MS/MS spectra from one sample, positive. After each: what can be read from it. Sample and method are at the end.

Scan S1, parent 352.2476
moz 81.0697 intensity 31.9 assignment C6H9+
moz 119.0859 intensity 47.5 assignment C9H11+
moz 133.1005 intensity 43.4 assignment C10H13+
moz 216.1721 intensity 100.0
moz 216.1940 intensity 70.0
-> Best ion formula, uncertain: C20H34NO4+.
Ranked candidates for C20H30O4 [M+NH4]+: crassin, C=C1C(=O)OC2CC1C(O)CC(C)=CCCC(C)=CCCC2(C)O 0.27; something else 0.73

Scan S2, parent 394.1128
moz 166.1335 intensity 4.3
moz 217.0483 intensity 5.6
moz 220.1523 intensity 6.6
moz 273.0392 intensity 100.0 assignment C14H9O6+
-> [M+NH4]+ of C18H16O9; a weak lead is COCc1c(O)c(C(=O)O)c(C)c2c1OC(=O)c1c(C)cc(O)c(O)c1O2 or something close to it.
Ranked candidates for C18H16O9 [M+NH4]+: COCc1c(O)c(C(=O)O)c(C)c2c1OC(=O)c1c(C)cc(O)c(O)c1O2 0.49; something else 0.51

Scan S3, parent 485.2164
moz 121.0655 intensity 14.3 assignment C8H9O+
moz 131.0856 intensity 19.9 assignment C10H11+
moz 135.0438 intensity 93.8 assignment C8H7O2+
moz 135.0802 intensity 12.5 assignment C9H11O+
moz 149.0595 intensity 23.2 assignment C9H9O2+
moz 150.0308 intensity 48.0 assignment C8H6O3+•
moz 173.0957 intensity 17.2 assignment C12H13O+
moz 177.0547 intensity 84.2 assignment C10H9O3+
moz 191.1065 intensity 100.0 assignment C12H15O2+
moz 192.0416 intensity 27.1 assignment C10H8O4+•
moz 201.0914 intensity 14.1 assignment C13H13O2+
moz 216.1896 intensity 69.1
moz 249.1145 intensity 20.0
moz 304.2413 intensity 15.8
moz 317.7552 intensity 13.3
moz 351.1995 intensity 13.6
moz 399.7123 intensity 13.4
moz 467.2076 intensity 18.0
moz 477.7484 intensity 14.7
-> [M+H]+ of C27H32O8; a weak lead is CCCCCc1cc2cc(O)cc(Oc3c(O)cc(OC)c(C(=O)O)c3CCCCC)c2c(=O)o1 or something close to it. Class: Isocoumarins and derivatives.
Ranked candidates for C27H32O8 [M+H]+: CCCCCc1cc2cc(O)cc(Oc3c(O)cc(OC)c(C(=O)O)c3CCCCC)c2c(=O)o1 0.41; something else 0.59

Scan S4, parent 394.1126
moz 71.9770 intensity 6.1
moz 87.0661 intensity 5.7
moz 104.8988 intensity 5.9
moz 178.9876 intensity 6.2
moz 273.0389 intensity 100.0 assignment C14H9O6+
moz 327.0500 intensity 12.7 assignment C17H11O7+ (CH9NO2 lost)
-> [M+NH4]+ of C18H16O9, probably COCc1c(O)c(C(=O)O)c(C)c2c1OC(=O)c1c(C)cc(O)c(O)c1O2.
Ranked candidates for C18H16O9 [M+NH4]+: COCc1c(O)c(C(=O)O)c(C)c2c1OC(=O)c1c(C)cc(O)c(O)c1O2 0.76; something else 0.24

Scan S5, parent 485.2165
moz 79.0545 intensity 17.5 assignment C6H7+
moz 91.0541 intensity 20.3 assignment C7H7+
moz 115.0542 intensity 14.5 assignment C9H7+
moz 121.0645 intensity 22.2 assignment C8H9O+
moz 129.0696 intensity 11.6 assignment C10H9+
moz 131.0856 intensity 20.2 assignment C10H11+
moz 133.0650 intensity 18.0 assignment C9H9O+
moz 135.0439 intensity 81.8 assignment C8H7O2+
moz 148.0527 intensity 11.2 assignment C9H8O2+•
moz 149.0594 intensity 24.4 assignment C9H9O2+
moz 150.0310 intensity 100.0 assignment C8H6O3+•
moz 158.0722 intensity 13.2 assignment C11H10O+•
moz 163.0383 intensity 25.2 assignment C9H7O3+
moz 177.0546 intensity 19.8 assignment C10H9O3+
moz 184.0066 intensity 12.3
moz 191.1068 intensity 13.5 assignment C12H15O2+
moz 209.0596 intensity 13.3 assignment C14H9O2+
moz 220.1627 intensity 19.2
moz 304.2765 intensity 16.0
-> C27H33O8+; most likely C27H32O8 as [M+H]+. No structure assigned.

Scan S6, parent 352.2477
moz 92.0799 intensity 56.2
moz 187.0012 intensity 57.6
moz 189.1638 intensity 72.3 assignment C14H21+
moz 196.8792 intensity 52.7
moz 220.1551 intensity 100.0 assignment C10H22NO4+
moz 221.0637 intensity 61.5
moz 256.1898 intensity 55.9 assignment C14H26NO3+ (C6H8O lost)
-> Best ion formula, uncertain: C20H34NO4+. A better scan would help confirm this.
Ranked candidates for C20H30O4 [M+NH4]+: crassin, C=C1C(=O)OC2CC1C(O)CC(C)=CCCC(C)=CCCC2(C)O 0.17; something else 0.83

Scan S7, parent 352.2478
moz 69.0701 intensity 83.7 assignment C5H9+
moz 105.0696 intensity 76.1 assignment C8H9+
moz 119.0852 intensity 100.0 assignment C9H11+
moz 220.1452 intensity 83.3 assignment C14H20O2+•
-> Best ion formula, uncertain: C20H34NO4+.

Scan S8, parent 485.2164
moz 91.0535 intensity 13.5 assignment C7H7+
moz 131.0847 intensity 16.8 assignment C10H11+
moz 135.0442 intensity 98.5 assignment C8H7O2+
moz 137.0592 intensity 24.7 assignment C8H9O2+
moz 149.0596 intensity 58.8 assignment C9H9O2+
moz 150.0307 intensity 47.7 assignment C8H6O3+•
moz 158.0701 intensity 13.7
moz 177.0546 intensity 100.0 assignment C10H9O3+
moz 187.0765 intensity 16.8
moz 191.1060 intensity 91.7 assignment C12H15O2+
moz 192.0412 intensity 47.4 assignment C10H8O4+•
moz 220.1620 intensity 13.7
moz 249.1126 intensity 16.7 assignment C14H17O4+
moz 337.7364 intensity 15.2
moz 393.7872 intensity 15.8
moz 398.3019 intensity 12.4
moz 402.8654 intensity 13.8
moz 433.1287 intensity 12.1
-> Best ion formula, uncertain: C27H33O8+.

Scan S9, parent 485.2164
moz 112.0907 intensity 14.3
moz 121.0647 intensity 18.6 assignment C8H9O+
moz 131.0852 intensity 19.6 assignment C10H11+
moz 133.0641 intensity 17.8 assignment C9H9O+
moz 135.0438 intensity 90.9 assignment C8H7O2+
moz 149.0591 intensity 62.9 assignment C9H9O2+
moz 150.0307 intensity 59.7 assignment C8H6O3+•
moz 173.0954 intensity 20.1 assignment C12H13O+
moz 177.0535 intensity 100.0
moz 191.1060 intensity 94.1 assignment C12H15O2+
moz 192.0417 intensity 32.2 assignment C10H8O4+•
moz 212.0818 intensity 18.7
moz 249.1107 intensity 17.8
moz 328.3313 intensity 20.6
-> Best ion formula, uncertain: C27H33O8+.

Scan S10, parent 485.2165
moz 125.0489 intensity 15.4
moz 135.0436 intensity 92.4 assignment C8H7O2+
moz 149.0602 intensity 30.9 assignment C9H9O2+
moz 150.0308 intensity 38.1 assignment C8H6O3+•
moz 161.0599 intensity 17.4 assignment C10H9O2+
moz 177.0547 intensity 98.5 assignment C10H9O3+
moz 191.1066 intensity 100.0 assignment C12H15O2+
moz 192.0422 intensity 17.7 assignment C10H8O4+•
moz 220.1568 intensity 18.2
moz 304.2698 intensity 17.7
moz 377.8666 intensity 16.0
moz 467.2085 intensity 16.6
-> Best ion formula, uncertain: C27H33O8+.

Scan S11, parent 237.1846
moz 67.0552 intensity 27.8
moz 69.0699 intensity 45.5 assignment C5H9+
moz 93.0701 intensity 23.5 assignment C7H9+
moz 95.0853 intensity 53.2 assignment C7H11+
moz 107.0854 intensity 28.5 assignment C8H11+
moz 121.1011 intensity 58.4 assignment C9H13+
moz 135.1166 intensity 27.0 assignment C10H15+
moz 147.1154 intensity 22.4
moz 167.8580 intensity 26.4
moz 191.1797 intensity 49.2 assignment C14H23+ (CH2O2 lost)
moz 196.1695 intensity 59.0
moz 219.1745 intensity 100.0 assignment C15H23O+ (H2O lost)
-> C15H25O2+; most likely C15H24O2 as [M+H]+. No structure assigned.
Ranked candidates for C15H24O2 [M+H]+: Geranyl tiglate, CC=C(C)C(=O)OCC=C(C)CCC=C(C)C 0.25; [(2E,4E)-deca-2,4-dienyl] (E)-2-methylbut-2-enoate, CC=C(C)C(=O)OCC=CC=CCCCCC 0.03; something else 0.72

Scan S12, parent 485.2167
moz 91.0545 intensity 35.5 assignment C7H7+
moz 135.0439 intensity 95.8 assignment C8H7O2+
moz 150.0308 intensity 100.0 assignment C8H6O3+•
moz 177.0536 intensity 25.9 assignment C10H9O3+
moz 220.1636 intensity 30.3
moz 242.7704 intensity 23.4
moz 346.1457 intensity 30.6
-> Best ion formula, uncertain: C27H33O8+.

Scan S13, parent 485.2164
moz 77.9092 intensity 18.4
moz 121.0654 intensity 17.5 assignment C8H9O+
moz 135.0444 intensity 96.6 assignment C8H7O2+
moz 135.1204 intensity 17.3
moz 149.0592 intensity 21.5 assignment C9H9O2+
moz 150.0318 intensity 28.1 assignment C8H6O3+•
moz 177.0543 intensity 70.5 assignment C10H9O3+
moz 191.1069 intensity 100.0 assignment C12H15O2+
moz 192.0413 intensity 20.4 assignment C10H8O4+•
moz 220.1472 intensity 20.5
moz 249.1113 intensity 21.6 assignment C14H17O4+
moz 376.8611 intensity 19.3
-> Best ion formula, uncertain: C27H33O8+.

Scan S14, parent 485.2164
moz 135.0441 intensity 100.0 assignment C8H7O2+
moz 137.0595 intensity 31.0 assignment C8H9O2+
moz 140.0565 intensity 28.3
moz 149.0597 intensity 33.3 assignment C9H9O2+
moz 150.0311 intensity 46.1 assignment C8H6O3+•
moz 163.1121 intensity 32.4 assignment C11H15O+
moz 177.0549 intensity 90.7 assignment C10H9O3+
moz 191.1063 intensity 97.9 assignment C12H15O2+
moz 192.0419 intensity 45.5 assignment C10H8O4+•
moz 204.0515 intensity 25.8
moz 220.1505 intensity 27.4
moz 249.1106 intensity 29.2
moz 254.0542 intensity 25.9
-> Best ion formula, uncertain: C27H33O8+.

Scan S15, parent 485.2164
moz 177.0541 intensity 36.2 assignment C10H9O3+
moz 191.1066 intensity 65.8 assignment C12H15O2+
moz 192.0418 intensity 13.2 assignment C10H8O4+•
moz 292.1400 intensity 9.1
moz 369.8810 intensity 10.7
moz 393.4810 intensity 9.1
moz 467.2082 intensity 100.0
-> C27H33O8+; most likely C27H32O8 as [M+H]+. No structure assigned. Class: Isocoumarins and derivatives.
Ranked candidates for C27H32O8 [M+H]+: CCCCCc1cc2cc(O)cc(Oc3c(O)cc(OC)c(C(=O)O)c3CCCCC)c2c(=O)o1 0.23; something else 0.77

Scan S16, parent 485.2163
moz 67.9194 intensity 18.9
moz 135.0439 intensity 41.5 assignment C8H7O2+
moz 149.0592 intensity 25.6 assignment C9H9O2+
moz 150.0310 intensity 21.7 assignment C8H6O3+•
moz 172.8079 intensity 18.1
moz 177.0544 intensity 74.7 assignment C10H9O3+
moz 191.1059 intensity 100.0 assignment C12H15O2+
moz 220.1454 intensity 22.5 assignment C14H20O2+•
moz 275.2681 intensity 18.2
-> Best ion formula, uncertain: C27H33O8+.

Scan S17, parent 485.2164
moz 50.9494 intensity 19.1
moz 123.0693 intensity 23.4
moz 135.0442 intensity 97.5 assignment C8H7O2+
moz 148.0177 intensity 25.8
moz 150.0307 intensity 100.0 assignment C8H6O3+•
moz 220.1588 intensity 25.9
moz 237.2334 intensity 24.9
moz 452.8106 intensity 28.0
-> C27H33O8+; most likely C27H32O8 as [M+H]+. No structure assigned. Class: Isocoumarins and derivatives. A better scan would help confirm this.
Ranked candidates for C27H32O8 [M+H]+: CCCCCc1cc2cc(O)cc(Oc3c(O)cc(OC)c(C(=O)O)c3CCCCC)c2c(=O)o1 0.21; something else 0.79

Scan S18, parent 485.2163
moz 135.0437 intensity 100.0 assignment C8H7O2+
moz 149.0593 intensity 54.0 assignment C9H9O2+
moz 173.0959 intensity 50.2 assignment C12H13O+
moz 177.0542 intensity 93.8 assignment C10H9O3+
moz 191.1047 intensity 68.8
moz 192.0412 intensity 52.1 assignment C10H8O4+•
moz 269.2954 intensity 52.6
moz 355.3327 intensity 49.0
-> Best ion formula, uncertain: C27H33O8+.
